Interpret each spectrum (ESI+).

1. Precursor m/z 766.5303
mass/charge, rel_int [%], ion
85.100, 28, C6H13+
89.061, 37, C4H9O2+
119.087, 19, C9H11+
131.071, 20, C6H11O3+
133.086, 100, C6H13O3+
163.110, 39, 
165.089, 20, 
177.113, 67, C8H17O4+
198.972, 29, C3H3O10+
207.133, 19, 
247.207, 59, C17H27O+
248.209, 19, 
291.229, 99, 
292.235, 23, 
336.254, 18, C20H34NO3+
749.508, 31, C39H73O13+ (NH3 lost)
751.508, 18, 
766.526, 59, precursor
ID: [M+NH4]+ of C39H72O13, probably CCCCCCCCCc1ccc(OCCOCCOCCOCCOCCOCCOCCOCCOCCOCCOCCOCCO)cc1. (p = 0.71). Observed at 474 s.
Chance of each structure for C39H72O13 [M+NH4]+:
CCCCCCCCCc1ccc(OCCOCCOCCOCCOCCOCCOCCOCCOCCOCCOCCOCCO)cc1, p=71%
other, p=29%

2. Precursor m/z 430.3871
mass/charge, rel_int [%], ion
95.089, 13, 
97.102, 9, C7H13+
98.098, 17, C6H12N+
99.098, 12, 
114.094, 10, 
116.107, 12, C6H14NO+
156.138, 55, C9H18NO+
172.142, 8, 
174.149, 100, C9H20NO2+
175.153, 22, 
192.154, 13, 
297.277, 53, C19H37O2+
298.278, 10, 
301.138, 8, 
371.165, 11, 
372.177, 8, 
413.392, 7, 
430.386, 49, precursor
ID: Ion formula probably C25H52NO4+. A better scan would help confirm this. (p = 0.86). Observed at 469 s.
Chance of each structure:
bis(2-hydroxyethyl)-methyl-(2-octadecanoyloxyethyl)azanium, CCCCCCCCCCCCCCCCCC(=O)OCC[N+](C)(CCO)CCO as [M]+, p=49%
2-(2-prop-2-enoxyethoxy)ethyl octadecanoate, C=CCOCCOCCOC(=O)CCCCCCCCCCCCCCCCC as [M+NH4]+, p=3%
2-[2-[2-(methylamino)ethoxy]ethoxy]ethyl octadecanoate, CCCCCCCCCCCCCCCCCC(=O)OCCOCCOCCNC as [M+H]+, p=3%
other, p=45%

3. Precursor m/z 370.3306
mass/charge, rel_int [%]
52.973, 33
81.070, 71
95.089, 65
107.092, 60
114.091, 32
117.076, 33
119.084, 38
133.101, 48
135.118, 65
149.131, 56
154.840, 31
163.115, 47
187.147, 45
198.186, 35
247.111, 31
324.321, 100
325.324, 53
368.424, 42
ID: Fragments with one fitting formula: 135.118 C10H15+. No confident formula. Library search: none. Observed at 471 s.

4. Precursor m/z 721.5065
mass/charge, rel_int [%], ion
79.054, 3, 
81.068, 4, 
95.085, 4, 
109.101, 5, 
109.120, 5, 
123.116, 7, 
134.083, 3, 
176.063, 3, 
184.081, 3, 
219.177, 3, C15H23O+
299.252, 4, 
327.286, 5, 
374.302, 12, 
551.502, 32, 
552.504, 13, 
553.505, 4, 
657.271, 4, 
721.509, 100, precursor
ID: Ion formula probably C36H74NaO12+. Another ion of the same compound would help confirm this. (p = 0.73). Observed at 500 s.

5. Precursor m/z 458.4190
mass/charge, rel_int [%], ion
92.061, 5, 
98.097, 12, C6H12N+
99.101, 6, 
110.096, 4, 
116.111, 4, 
119.937, 4, 
156.137, 39, C9H18NO+
157.141, 4, 
162.999, 4, 
163.148, 4, 
174.149, 100, C9H20NO2+
175.153, 6, 
176.021, 4, 
192.159, 7, C9H22NO3+
248.933, 4, 
325.311, 58, C21H41O2+
326.313, 14, 
458.417, 35, 
ID: C27H56NO4+; most likely C27H55NO4 as [M+H]+. No structure assigned. Likely class: Fatty Acyls. (p = 0.90). Observed at 486 s.
Chance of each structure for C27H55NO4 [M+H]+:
CCCCCCCCCCCCCCCCCC(=O)OC(C)CN(CC(C)O)CC(C)O (in silico), p=10%
other, p=90%

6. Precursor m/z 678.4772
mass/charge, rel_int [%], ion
121.065, 23, C8H9O+
131.070, 13, C6H11O3+
133.085, 67, C6H13O3+
147.080, 25, C10H11O+
149.096, 27, C10H13O+
163.110, 10, 
177.114, 37, C8H17O4+
247.204, 58, C17H27O+
273.220, 11, C19H29O+
291.232, 100, C19H31O2+
291.270, 10, C20H35O+
292.231, 13, C18H30NO2+
335.258, 17, C21H35O3+
495.277, 10, C23H43O11+
573.415, 10, 
661.443, 10, 
662.442, 19, 
678.484, 24, precursor
ID: [M+NH4]+ of C35H64O11; a weak lead is CCCCCCCCCc1ccc(OCCOCCOCCOCCOCCOCCOCCOCCOCCOCCO)cc1 or something close to it. Likely class: Phenol ethers. (p = 0.52). Observed at 475 s.
Chance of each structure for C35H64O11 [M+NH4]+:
CCCCCCCCCc1ccc(OCCOCCOCCOCCOCCOCCOCCOCCOCCOCCO)cc1, p=33%
CC(C)CC(C)CC(C)c1ccc(OCCOCCOCCOCCOCCOCCOCCOCCOCCOCCO)cc1, p=6%
CCC(C)CCC(CC)c1ccc(OCCOCCOCCOCCOCCOCCOCCOCCOCCOCCO)cc1, p=6%
CCCCCCC(C)(C)c1ccc(OCCOCCOCCOCCOCCOCCOCCOCCOCCOCCO)cc1, p=4%
CC(C)CCCCCCc1ccc(OCCOCCOCCOCCOCCOCCOCCOCCOCCOCCO)cc1, p=3%
other, p=48%

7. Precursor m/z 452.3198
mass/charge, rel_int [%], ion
83.088, 12, 
89.059, 20, C4H9O2+
101.098, 14, 
111.043, 42, C6H7O2+
127.074, 15, C7H11O2+
135.098, 13, 
155.071, 100, C8H11O3+
156.073, 25, 
157.086, 25, C8H13O3+
163.133, 51, C8H19O3+
173.081, 61, C8H13O4+
199.094, 15, 
217.110, 38, 
221.159, 13, 
255.154, 34, 
273.167, 15, 
317.194, 24, 
394.324, 14, 
ID: Ion formula probably C22H46NO8+. (p = 0.58). Observed at 459 s.

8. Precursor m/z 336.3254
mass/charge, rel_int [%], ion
93.071, 80, C7H9+
95.087, 100, C7H11+
97.065, 42, C6H9O+
97.102, 48, C7H13+
105.070, 43, C8H9+
107.084, 39, C8H11+
109.102, 57, C8H13+
119.088, 61, C9H11+
121.100, 41, C9H13+
123.080, 36, C8H11O+
123.118, 39, C9H15+
133.101, 71, C10H13+
135.117, 45, C10H15+
137.098, 34, C9H13O+
147.115, 57, 
149.135, 49, 
175.149, 35, C13H19+
301.290, 37, C22H37+ (H2O + NH3 lost)
ID: Tentatively the lipid FA 22:2 amide (C22H41NO, [M+H]+). A better scan would help confirm this. (p = 0.68). Observed at 484 s.

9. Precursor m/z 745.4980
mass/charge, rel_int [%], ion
81.073, 5, 
101.100, 4, 
109.101, 6, C8H13+
122.064, 4, 
149.084, 5, 
157.126, 5, 
163.086, 4, 
178.057, 4, 
195.003, 100, C3H9NaO6P+
197.006, 6, 
278.230, 4, 
522.289, 5, 
551.501, 28, 
552.510, 7, 
553.505, 6, 
574.492, 4, 
743.532, 5, 
745.494, 10, precursor
ID: Ion formula probably C38H75NaO10P+. Observed at 497 s.

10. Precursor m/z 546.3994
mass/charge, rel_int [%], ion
89.062, 39, 
91.058, 25, 
121.065, 91, C8H9O+
133.086, 86, 
135.080, 42, C9H11O+
147.080, 33, C10H11O+
161.096, 23, C11H13O+
163.110, 34, 
165.091, 44, C10H13O2+
247.206, 99, C17H27O+
248.206, 24, 
271.156, 20, C14H23O5+
291.232, 100, C19H31O2+
345.243, 22, 
403.232, 30, C20H35O8+
404.231, 22, C19H34NO8+
529.373, 26, C29H53O8+ (NH3 lost)
530.376, 19, C28H52NO8+ (CH4 lost)
ID: Ion formula probably C29H56NO8+. A better scan would help confirm this. (p = 0.81). Observed at 477 s.

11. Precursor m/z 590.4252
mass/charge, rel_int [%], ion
89.062, 23, 
121.065, 26, C8H9O+
133.086, 45, 
147.080, 20, C10H11O+
149.097, 10, C10H13O+
163.112, 12, C11H15O+
165.091, 30, C10H13O2+
177.112, 23, 
191.109, 8, C12H15O2+
209.116, 17, C12H17O3+
211.130, 11, 
247.205, 81, C17H27O+
248.208, 15, 
291.232, 100, C19H31O2+
292.234, 17, 
447.261, 11, C22H39O9+
573.397, 23, C31H57O9+ (NH3 lost)
574.400, 13, C30H56NO9+ (CH4 lost)
ID: [M+NH4]+ of C31H56O9; a weak lead is CCCCCCCCCc1ccc(OCCOCCOCCOCCOCCOCCOCCOCCO)cc1 or something close to it. Likely class: Benzene and substituted derivatives. (p = 0.52). Observed at 475 s.
Chance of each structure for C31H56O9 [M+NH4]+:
CCCCCCC(C)(C)c1ccc(OCCOCCOCCOCCOCCOCCOCCOCCO)cc1, p=19%
CCCCCCCCCc1ccc(OCCOCCOCCOCCOCCOCCOCCOCCO)cc1, p=19%
other, p=62%

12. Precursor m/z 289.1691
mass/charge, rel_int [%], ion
93.060, 4, 
106.065, 3, 
180.082, 7, C13H10N+
182.096, 6, C13H12N+
183.103, 8, 
197.107, 22, C13H13N2+ (C7H8 lost)
198.115, 100, 
199.118, 16, 
289.168, 10, precursor
ID: Tentatively DTPD, Cc1ccccc1Nc1ccc(Nc2ccccc2C)cc1 (C20H20N2, [M+H]+). Likely class: Benzene and substituted derivatives. (p = 0.68). Observed at 478 s.
Chance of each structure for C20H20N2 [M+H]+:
DTPD, Cc1ccccc1Nc1ccc(Nc2ccccc2C)cc1, p=68%
1-N,4-N-bis(4-methylphenyl)benzene-1,4-diamine, Cc1ccc(Nc2ccc(Nc3ccc(C)cc3)cc2)cc1, p=8%
1-N,4-N-bis(3-methylphenyl)benzene-1,4-diamine, Cc1cccc(Nc2ccc(Nc3cccc(C)c3)cc2)c1, p=3%
other, p=21%

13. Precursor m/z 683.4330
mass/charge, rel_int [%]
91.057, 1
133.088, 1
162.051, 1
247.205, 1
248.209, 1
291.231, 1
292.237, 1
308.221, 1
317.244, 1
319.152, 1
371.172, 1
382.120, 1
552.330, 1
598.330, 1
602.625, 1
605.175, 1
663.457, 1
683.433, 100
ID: Ion formula probably C35H64NaO11+. Another ion of the same compound would help confirm this. Observed at 473 s.

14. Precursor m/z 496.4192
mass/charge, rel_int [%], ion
54.914, 5, 
89.062, 37, 
90.070, 4, 
98.074, 5, 
131.071, 4, C6H11O3+
133.086, 100, 
134.089, 9, 
177.113, 24, 
178.114, 7, 
195.123, 20, C8H19O5+
221.137, 5, 
239.149, 18, C10H23O6+
240.882, 4, 
263.986, 4, 
283.174, 85, C12H27O7+
284.178, 18, 
493.330, 6, 
494.548, 4, 
ID: Ion formula probably C26H58NO7+. (p = 0.68). Observed at 504 s.
Chance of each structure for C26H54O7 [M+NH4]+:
3,6,9,12,15,18-Hexaoxadotriacontan-1-ol, CCCCCCCCCCCCCCOCCOCCOCCOCCOCCOCCO, p=14%
CCCCCCCCCCCCC(C)OCCOCCOCCOCCOCCOCCO (in silico), p=12%
other, p=74%

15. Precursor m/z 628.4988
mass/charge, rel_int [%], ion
89.061, 37, C4H9O2+
113.133, 6, C8H17+
133.087, 100, C6H13O3+
134.088, 13, 
175.099, 5, C8H15O4+
177.111, 48, C8H17O4+
221.137, 7, C10H21O5+
227.117, 6, 
242.281, 7, 
265.166, 7, C12H25O6+
278.057, 6, 
283.173, 8, 
371.227, 22, C16H35O9+
415.253, 51, C18H39O10+
416.257, 6, 
417.255, 7, 
419.684, 9, 
628.497, 14, precursor
ID: Ion formula probably C32H70NO10+. A better scan would help confirm this. (p = 0.73). Observed at 501 s.
Chance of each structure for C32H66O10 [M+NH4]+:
CCCCCCCCCCCCCCOCCOCCOCCOCCOCCOCCOCCOCCOCCO, p=30%
CC(C)(C)OCCCCCCCCCCCCOCCOCCOCCOCCOCCOCCOCCOCCO, p=4%
other, p=66%

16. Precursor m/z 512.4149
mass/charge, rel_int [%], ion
87.046, 6, C4H7O2+
89.060, 57, C4H9O2+
115.046, 6, 
131.072, 6, C6H11O3+
133.086, 92, C6H13O3+
148.096, 6, 
177.111, 59, 
195.123, 16, C8H19O5+
198.124, 6, 
221.138, 12, C10H21O5+
239.142, 13, 
283.172, 12, 
309.189, 8, 
327.201, 100, C14H31O8+
328.204, 23, 
329.200, 9, 
336.135, 6, 
509.331, 7, 
ID: C26H58NO8+; most likely C26H54O8 as [M+NH4]+. No structure assigned. (p = 0.75). Observed at 479 s.
Chance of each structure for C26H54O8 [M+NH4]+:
Dodecylheptaglycol, CCCCCCCCCCCCOCCOCCOCCOCCOCCOCCOCCO, p=44%
other, p=56%

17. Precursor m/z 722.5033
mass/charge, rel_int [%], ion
89.060, 30, C4H9O2+
121.065, 29, C8H9O+
133.086, 100, C6H13O3+
165.092, 21, C10H13O2+
177.114, 39, C8H17O4+
191.105, 16, 
221.138, 23, C10H21O5+
247.205, 70, C17H27O+
248.206, 16, 
273.217, 16, 
291.230, 83, C19H31O2+
292.233, 26, 
299.258, 15, C18H35O3+
335.254, 11, 
551.502, 24, C35H67O4+
552.500, 14, C34H66NO4+
705.475, 21, C37H69O12+ (NH3 lost)
722.501, 40, precursor
ID: Tentatively CCCCCCCCCc1ccc(OCCOCCOCCOCCOCCOCCOCCOCCOCCOCCOCCO)cc1 (C37H68O12, [M+NH4]+). A better scan would help confirm this. (p = 0.59). Observed at 473 s.
Chance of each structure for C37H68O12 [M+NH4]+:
CCCCCCCCCc1ccc(OCCOCCOCCOCCOCCOCCOCCOCCOCCOCCOCCO)cc1, p=59%
CCC(C)CCC(CC)c1ccc(OCCOCCOCCOCCOCCOCCOCCOCCOCCOCCOCCO)cc1, p=7%
CCCCCCC(C)(C)c1ccc(OCCOCCOCCOCCOCCOCCOCCOCCOCCOCCOCCO)cc1, p=4%
other, p=30%

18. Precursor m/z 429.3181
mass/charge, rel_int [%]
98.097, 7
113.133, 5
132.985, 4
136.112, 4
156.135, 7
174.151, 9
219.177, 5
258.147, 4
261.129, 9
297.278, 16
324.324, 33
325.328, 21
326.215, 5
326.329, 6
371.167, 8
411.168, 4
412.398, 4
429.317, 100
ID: Neutral losses: C5H8O4 to 297.278. Fragments with one fitting formula: 113.133 C8H17+, 98.097 C6H12N+. No confident formula. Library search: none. Observed at 472 s.

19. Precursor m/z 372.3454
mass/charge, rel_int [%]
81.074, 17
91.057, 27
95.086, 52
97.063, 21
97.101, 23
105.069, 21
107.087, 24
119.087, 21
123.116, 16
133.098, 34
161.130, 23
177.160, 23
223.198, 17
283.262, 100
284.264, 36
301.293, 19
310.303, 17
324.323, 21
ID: Ion formula probably C22H46NO3+. A better scan would help confirm this. Observed at 460 s.

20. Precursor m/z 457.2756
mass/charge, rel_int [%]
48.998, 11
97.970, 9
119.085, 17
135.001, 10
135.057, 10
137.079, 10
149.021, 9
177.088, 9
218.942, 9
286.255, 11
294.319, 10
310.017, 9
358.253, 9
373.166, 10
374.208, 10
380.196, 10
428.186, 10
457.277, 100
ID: Ion formula probably C22H42NaO8+. Another ion of the same compound would help confirm this. Observed at 460 s.

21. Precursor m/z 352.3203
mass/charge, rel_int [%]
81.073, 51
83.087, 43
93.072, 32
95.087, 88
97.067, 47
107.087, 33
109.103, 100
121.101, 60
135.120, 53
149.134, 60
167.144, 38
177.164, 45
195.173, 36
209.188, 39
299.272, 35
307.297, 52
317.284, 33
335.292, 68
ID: Neutral losses: H2O + NH3 to 317.284, CH3NO to 307.297. Ranked ion formulas (unconfirmed): C22H42NO2+, score 0.83. The first would be C22H41NO2 as [M+H]+. Assuming C22H42NO2+: fragment formulas: 335.292 C22H39O2+, 317.284 C22H37O+, 307.297 C21H39O+, 299.272 C22H35+, 195.173 C13H23O+, 177.164 C13H21+, 167.144 C11H19O+, 149.134 C11H17+, 121.101 C9H13+, 109.103 C8H13+, 107.087 C8H11+, 95.087 C7H11+, 93.072 C7H9+, 83.087 C6H11+. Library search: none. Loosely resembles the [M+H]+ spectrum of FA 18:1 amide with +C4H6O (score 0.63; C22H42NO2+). Observed at 495 s.

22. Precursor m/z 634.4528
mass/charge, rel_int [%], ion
89.061, 27, C4H9O2+
121.066, 21, C8H9O+
133.086, 74, C6H13O3+
147.080, 24, C10H11O+
163.112, 16, C11H15O+
165.090, 37, C10H13O2+
177.111, 44, C8H17O4+
193.122, 12, C12H17O2+
209.117, 18, C12H17O3+
247.204, 95, C17H27O+
248.207, 20, 
273.221, 12, C19H29O+
291.231, 100, C19H31O2+
292.234, 26, 
491.282, 18, C24H43O10+
617.426, 36, C33H61O10+ (NH3 lost)
618.429, 16, 
634.451, 15, precursor
ID: Tentatively Nonoxynol-9, CCCCCCCCCc1ccc(OCCOCCOCCOCCOCCOCCOCCOCCOCCO)cc1 (C33H60O10, [M+NH4]+). Likely class: Phenol ethers. (p = 0.53). Observed at 474 s.
Chance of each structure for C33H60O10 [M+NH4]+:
Nonoxynol-9, CCCCCCCCCc1ccc(OCCOCCOCCOCCOCCOCCOCCOCCOCCO)cc1, p=53%
CCC(C)CCC(CC)c1ccc(OCCOCCOCCOCCOCCOCCOCCOCCOCCO)cc1, p=7%
CCC(C)CC(C)(CC)c1ccc(OCCOCCOCCOCCOCCOCCOCCOCCOCCO)cc1, p=6%
CCCCCCC(C)(C)c1ccc(OCCOCCOCCOCCOCCOCCOCCOCCOCCO)cc1, p=5%
other, p=29%

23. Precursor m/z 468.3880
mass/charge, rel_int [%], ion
89.061, 43, 
89.079, 9, 
98.102, 8, 
133.086, 100, 
133.107, 7, 
134.087, 7, 
170.201, 6, 
177.051, 6, 
177.112, 22, 
178.123, 7, C11H16NO+
195.125, 8, C8H19O5+
196.117, 6, C7H18NO5+
239.151, 18, C10H23O6+
240.150, 8, 
283.174, 83, C12H27O7+
305.233, 6, 
353.273, 6, 
466.294, 8, 
ID: Ion formula probably C24H54NO7+. (p = 0.55). Observed at 480 s.
Chance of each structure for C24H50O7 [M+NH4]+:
Hexaethylene glycol monododecyl ether, CCCCCCCCCCCCOCCOCCOCCOCCOCCOCCO, p=38%
other, p=62%

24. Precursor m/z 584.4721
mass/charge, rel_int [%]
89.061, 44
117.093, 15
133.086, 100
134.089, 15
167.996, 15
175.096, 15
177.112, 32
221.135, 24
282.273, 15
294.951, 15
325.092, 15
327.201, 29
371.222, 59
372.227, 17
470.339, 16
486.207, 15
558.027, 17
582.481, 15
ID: [M+NH4]+ of C30H62O9; a weak lead is CCCCCCCCCCCCCCOCCOCCOCCOCCOCCOCCOCCOCCO or something close to it. Observed at 504 s.

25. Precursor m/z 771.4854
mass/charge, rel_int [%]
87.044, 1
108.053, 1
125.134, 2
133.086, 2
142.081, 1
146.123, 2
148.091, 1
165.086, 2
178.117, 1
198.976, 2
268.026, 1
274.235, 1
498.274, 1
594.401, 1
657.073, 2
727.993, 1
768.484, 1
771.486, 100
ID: Ion formula probably C39H72NaO13+. Another ion of the same compound would help confirm this. Observed at 473 s.

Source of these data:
Instrument: maxis
Preparation in this study: Untargeted reversed-phase C18 HRLC-MS/MS on a Bruker maxis instrument.
This injection: medium: RPMI; run type: medium control
Project: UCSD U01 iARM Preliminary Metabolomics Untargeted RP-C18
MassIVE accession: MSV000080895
